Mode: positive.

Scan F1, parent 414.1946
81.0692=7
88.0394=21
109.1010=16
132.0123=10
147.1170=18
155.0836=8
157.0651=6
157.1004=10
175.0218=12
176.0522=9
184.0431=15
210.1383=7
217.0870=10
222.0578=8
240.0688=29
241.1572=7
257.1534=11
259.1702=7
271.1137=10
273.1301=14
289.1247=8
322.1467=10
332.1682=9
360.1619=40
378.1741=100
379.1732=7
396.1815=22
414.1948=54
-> Ion formula probably C20H32NO6S+. Confidence 0.53. Observed at 1.4 min.
Annotated peaks: 414.1948 = C20H32NO6S+ precursor; 396.1815 = C20H30NO5S+; 378.1741 = C20H28NO4S+; 360.1619 = C20H26NO3S+; 332.1682 = C19H26NO2S+; 322.1467 = C17H24NO3S+; 289.1247 = C17H21O2S+; 273.1301 = C17H21OS+; 271.1137 = C17H19OS+; 259.1702 = C14H27O2S+; 257.1534 = C17H21O2+; 241.1572 = C17H21O+; 240.0688 = C11H14NO3S+; 222.0578 = C11H12NO2S+; 184.0431 = C8H10NO2S+; 176.0522 = C10H10NS+; 157.1004 = C12H13+; 157.0651 = C11H9O+; 147.1170 = C11H15+; 109.1010 = C8H13+; 88.0394 = C3H6NO2+; 81.0692 = C6H9+

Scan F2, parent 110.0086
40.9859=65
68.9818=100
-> Ion formula probably CH4NO5+. This scan alone may not settle the call. Some main peaks are unassigned, so the spectrum may be mixed. Observed at 0.4 min.

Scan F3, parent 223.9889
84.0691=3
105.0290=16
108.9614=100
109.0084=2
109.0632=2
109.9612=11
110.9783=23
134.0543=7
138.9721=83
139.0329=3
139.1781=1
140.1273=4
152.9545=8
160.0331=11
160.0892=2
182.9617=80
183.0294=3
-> Reads as inorganic or metal-containing ion. Confidence 0.80. Observed at 0.4 min.

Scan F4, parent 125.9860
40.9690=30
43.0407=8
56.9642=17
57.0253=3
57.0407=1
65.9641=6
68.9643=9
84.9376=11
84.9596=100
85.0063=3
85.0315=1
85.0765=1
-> Reads as inorganic or metal-containing ion. Confidence 0.80. Observed at 1.2 min.

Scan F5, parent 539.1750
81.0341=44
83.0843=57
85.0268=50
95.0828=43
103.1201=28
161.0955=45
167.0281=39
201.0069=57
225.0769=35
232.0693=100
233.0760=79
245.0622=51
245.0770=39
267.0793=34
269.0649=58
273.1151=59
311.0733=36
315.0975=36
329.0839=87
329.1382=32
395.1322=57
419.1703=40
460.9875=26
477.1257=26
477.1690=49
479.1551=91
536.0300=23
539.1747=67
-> Ion formula probably C23H32NaO13+. This scan alone may not settle the call. Confidence 0.84. Observed at 1.5 min.
Annotated peaks: 539.1747 = C23H32NaO13+ precursor; 479.1551 = C23H27O11+; 477.1690 = C22H30NaO10+; 419.1703 = C22H27O8+; 329.1382 = C19H21O5+; 269.0649 = C12H13O7+; 267.0793 = C20H11O+; 245.0770 = C12H14NaO4+; 245.0622 = C8H14NaO7+; 232.0693 = C11H13NaO4+•; 161.0955 = C11H13O+; 83.0843 = C6H11+; 81.0341 = C5H5O+
Possible structures for C23H32O13 [M+Na]+ (probability): 0.10 COC(=O)CCc1ccc(OC)cc1OC1OC(COC(=O)CC(C)(O)CC(=O)O)C(O)C(O)C1O; 0.07 COc1cc(C=CCO)cc(OC)c1OC1OC(COC(=O)CC(C)(O)CC(=O)O)C(O)C(O)C1O; 0.83 something else

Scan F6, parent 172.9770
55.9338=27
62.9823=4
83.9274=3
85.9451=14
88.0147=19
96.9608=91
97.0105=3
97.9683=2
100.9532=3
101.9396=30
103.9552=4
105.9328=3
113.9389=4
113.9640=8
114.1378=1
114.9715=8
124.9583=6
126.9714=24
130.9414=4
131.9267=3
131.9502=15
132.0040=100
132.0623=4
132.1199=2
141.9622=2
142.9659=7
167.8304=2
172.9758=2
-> Reads as inorganic or metal-containing ion. Confidence 0.80. Observed at 0.0 min.

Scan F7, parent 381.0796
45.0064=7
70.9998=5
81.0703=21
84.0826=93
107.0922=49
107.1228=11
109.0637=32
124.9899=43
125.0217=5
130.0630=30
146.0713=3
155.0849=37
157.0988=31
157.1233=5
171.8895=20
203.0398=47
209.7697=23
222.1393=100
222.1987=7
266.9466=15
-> Fragments with one fitting formula: 155.0849 C12H11+, 81.0703 C6H9+. Formula: undetermined. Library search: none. Observed at 1.3 min.

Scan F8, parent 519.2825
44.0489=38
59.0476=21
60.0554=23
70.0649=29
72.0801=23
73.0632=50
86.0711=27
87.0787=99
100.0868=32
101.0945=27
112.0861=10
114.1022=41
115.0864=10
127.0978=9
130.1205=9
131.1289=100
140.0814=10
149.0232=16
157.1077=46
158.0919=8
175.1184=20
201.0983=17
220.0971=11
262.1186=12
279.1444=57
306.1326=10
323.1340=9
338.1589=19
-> Fragments with one fitting formula: 131.1289 C5H15N4+, 115.0864 C5H11N2O+, 112.0861 C5H10N3+, 72.0801 C4H10N+, 70.0649 C4H8N+, 44.0489 C2H6N+. Formula: undetermined. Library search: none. Observed at 1.5 min.

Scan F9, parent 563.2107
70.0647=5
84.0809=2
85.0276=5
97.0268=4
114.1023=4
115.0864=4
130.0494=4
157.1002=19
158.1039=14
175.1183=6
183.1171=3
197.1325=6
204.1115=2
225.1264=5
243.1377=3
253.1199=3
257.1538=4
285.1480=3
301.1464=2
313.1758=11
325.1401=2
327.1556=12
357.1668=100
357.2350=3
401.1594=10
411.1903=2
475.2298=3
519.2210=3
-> Ion formula probably C26H36NaO12+. This scan alone may not settle the call. Confidence 0.78. Observed at 1.5 min.
Annotated peaks: 401.1594 = C22H25O7+; 327.1556 = C18H24NaO4+; 313.1758 = C18H26NaO3+; 257.1538 = C17H21O2+; 225.1264 = C16H17O+; 197.1325 = C15H17+; 157.1002 = C12H13+; 85.0276 = C4H5O2+

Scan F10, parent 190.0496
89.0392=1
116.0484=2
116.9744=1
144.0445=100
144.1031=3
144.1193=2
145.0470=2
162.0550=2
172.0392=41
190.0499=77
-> [M+H]+ of C10H7NO3, probably Kynurenic acid, O=C(O)c1cc(=O)c2ccccc2[nH]1. Confidence 0.78. Observed at 1.3 min.
Annotated peaks: 190.0499 = C10H8NO3+ precursor; 172.0392 = C10H6NO2+; 144.0445 = C9H6NO+
Possible structures for C10H7NO3 [M+H]+ (probability): 0.78 Kynurenic acid, O=C(O)c1cc(=O)c2ccccc2[nH]1; 0.04 8-hydroxy-2-quinolinecarboxylic acid, O=C(O)c1ccc2cccc(O)c2n1; 0.18 something else

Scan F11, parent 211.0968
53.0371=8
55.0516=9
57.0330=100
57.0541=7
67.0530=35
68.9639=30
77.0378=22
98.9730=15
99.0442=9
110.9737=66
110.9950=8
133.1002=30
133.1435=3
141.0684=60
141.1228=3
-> Ion formula probably C11H15O4+. Confidence 0.73. Observed at 1.5 min.
Annotated peaks: 133.1002 = C10H13+; 99.0442 = C5H7O2+; 77.0378 = C6H5+; 67.0530 = C5H7+; 57.0330 = C3H5O+

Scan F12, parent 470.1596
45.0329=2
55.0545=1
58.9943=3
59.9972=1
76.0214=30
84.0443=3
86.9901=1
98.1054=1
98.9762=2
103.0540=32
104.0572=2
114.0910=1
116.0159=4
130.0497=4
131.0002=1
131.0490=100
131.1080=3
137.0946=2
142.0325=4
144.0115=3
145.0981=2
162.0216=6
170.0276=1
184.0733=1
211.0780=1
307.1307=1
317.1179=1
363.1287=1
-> Ion formula probably C20H28N3O8S+. Confidence 0.51. Observed at 1.4 min.
Annotated peaks: 162.0216 = C5H8NO3S+; 142.0325 = C6H8NOS+; 131.0490 = C9H7O+; 130.0497 = C5H8NO3+; 116.0159 = C4H6NOS+; 103.0540 = C8H7+; 76.0214 = C2H6NS+

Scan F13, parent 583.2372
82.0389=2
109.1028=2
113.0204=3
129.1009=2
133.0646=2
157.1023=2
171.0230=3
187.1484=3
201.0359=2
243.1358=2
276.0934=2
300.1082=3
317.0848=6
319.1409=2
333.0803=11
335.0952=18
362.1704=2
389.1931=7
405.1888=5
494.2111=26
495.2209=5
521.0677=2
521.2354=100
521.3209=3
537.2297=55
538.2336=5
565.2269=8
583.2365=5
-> Mass differences fit CH2O2 to 537.2297. Tentative formulas, best first: C26H40NaO13+ (92% of fragment height). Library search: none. Observed at 1.4 min.

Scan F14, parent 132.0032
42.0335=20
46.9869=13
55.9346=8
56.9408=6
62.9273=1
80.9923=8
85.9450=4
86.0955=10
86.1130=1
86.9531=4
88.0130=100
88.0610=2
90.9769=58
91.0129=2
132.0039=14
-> Probably not a sample metabolite as such: salt cluster ion, C3H4NO2Na2+. This scan alone may not settle the call. Confidence 0.95. Observed at 0.2 min.

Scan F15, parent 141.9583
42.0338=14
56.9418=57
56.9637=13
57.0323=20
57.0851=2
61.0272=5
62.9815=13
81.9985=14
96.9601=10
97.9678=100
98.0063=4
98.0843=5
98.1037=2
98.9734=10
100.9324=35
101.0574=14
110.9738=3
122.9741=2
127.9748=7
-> Reads as inorganic or metal-containing ion. Confidence 0.80. Observed at 0.1 min.

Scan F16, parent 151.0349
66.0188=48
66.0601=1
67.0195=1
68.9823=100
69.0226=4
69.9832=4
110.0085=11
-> Ion formula probably C3H7N2O5+. Another ion of the same compound would help confirm this. Some main peaks are unassigned, so the spectrum may be mixed. Observed at 0.4 min.

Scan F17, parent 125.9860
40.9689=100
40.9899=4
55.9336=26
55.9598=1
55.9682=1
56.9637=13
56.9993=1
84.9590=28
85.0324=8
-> Reads as inorganic or metal-containing ion. Confidence 0.80. Observed at 0.2 min.

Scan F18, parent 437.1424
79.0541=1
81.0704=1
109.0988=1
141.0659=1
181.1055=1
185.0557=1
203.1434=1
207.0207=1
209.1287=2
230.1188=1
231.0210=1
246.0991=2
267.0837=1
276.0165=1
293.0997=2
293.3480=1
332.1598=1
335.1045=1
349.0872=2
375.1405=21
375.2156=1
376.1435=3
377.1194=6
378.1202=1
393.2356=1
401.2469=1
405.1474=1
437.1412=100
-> Ion formula probably C19H26NaO10+. Confidence 0.59. Observed at 1.4 min.
Annotated peaks: 437.1412 = C19H26NaO10+ precursor; 377.1194 = C17H22NaO8+; 375.1405 = C18H24NaO7+; 349.0872 = C15H18NaO8+; 185.0557 = C10H10NaO2+; 181.1055 = C7H17O5+; 79.0541 = C6H7+
Possible structures for C19H26O10 [M+Na]+ (probability): 0.19 CC(O)(CC(=O)O)CC(=O)OCC1OC(OCc2ccccc2)C(O)C(O)C1O; 0.81 something else

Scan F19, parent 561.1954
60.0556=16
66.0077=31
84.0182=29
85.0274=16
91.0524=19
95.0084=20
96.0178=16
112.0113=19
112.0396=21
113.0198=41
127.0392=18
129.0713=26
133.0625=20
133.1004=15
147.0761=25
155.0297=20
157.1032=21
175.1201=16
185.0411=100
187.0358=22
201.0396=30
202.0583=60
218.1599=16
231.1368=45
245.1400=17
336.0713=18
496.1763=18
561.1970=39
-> Ion formula probably C26H34NaO12+. This scan alone may not settle the call. Confidence 0.80. Observed at 1.4 min.
Annotated peaks: 561.1970 = C26H34NaO12+ precursor; 231.1368 = C15H19O2+; 202.0583 = C10H11NaO3+•; 201.0396 = C8H9O6+; 187.0358 = C9H8NaO3+; 185.0411 = C6H10NaO5+; 133.1004 = C10H13+; 133.0625 = C7H10NaO+; 127.0392 = C6H7O3+; 113.0198 = C3H6NaO3+; 85.0274 = C4H5O2+
Possible structures for C26H34O12 [M+Na]+ (probability): 0.11 borapetoside A, CC12CC(c3ccoc3)OC(=O)C1CC1OC(=O)C3(O)C(OC4OC(CO)C(O)C(O)C4O)CCC2C13C; 0.89 something else

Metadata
Sample origin: Thapsia garganica
Preparation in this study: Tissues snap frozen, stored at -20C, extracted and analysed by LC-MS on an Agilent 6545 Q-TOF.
Data set: Thapsia Chemical Defense
